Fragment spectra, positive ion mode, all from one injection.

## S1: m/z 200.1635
- ++++ (> 70 %): 116.1066 [C6H14NO+ (loss of C5H8O)], 158.1170 [C8H16NO2+ (loss of C3H6)]
- +++ (30–70 %): 200.1637 [C11H22NO2+ precursor]
- ++ (10–30 %): 98.0962 [C6H12N+], 139.1225, 140.1259
- + (≤ 10 %): 140.1063 [C8H14NO+ (loss of C3H8O)]
Interpretation: C11H22NO2+; most likely C11H21NO2 as [M+H]+. No structure assigned. Observed at 19.0 min.

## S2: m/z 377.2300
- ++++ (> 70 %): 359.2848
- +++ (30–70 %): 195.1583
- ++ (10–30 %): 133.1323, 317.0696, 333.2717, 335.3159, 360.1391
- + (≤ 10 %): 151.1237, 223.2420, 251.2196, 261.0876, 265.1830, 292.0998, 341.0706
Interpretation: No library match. No confident formula. Low-mass fragments fit 151.1237 C9H15N2+, 133.1323 C6H17N2O+. Observed at 19.0 min.

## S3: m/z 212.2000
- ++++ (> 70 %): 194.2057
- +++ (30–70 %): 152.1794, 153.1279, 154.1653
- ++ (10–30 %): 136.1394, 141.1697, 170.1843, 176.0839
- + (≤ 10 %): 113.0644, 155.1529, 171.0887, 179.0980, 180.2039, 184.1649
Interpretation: Ion formula probably C13H26NO+. Much of the strong signal is not assigned to this ion. Observed at 19.3 min.

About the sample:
Source: Homo sapiens
MS platform: LTQ Orbitrap Velos
Sample: time: 36 h; method: lipidomics LC-MS/MS, HSST3 column, positive mode; treatment: icMERS-CoV infection; material: primary lung fibroblasts
Study: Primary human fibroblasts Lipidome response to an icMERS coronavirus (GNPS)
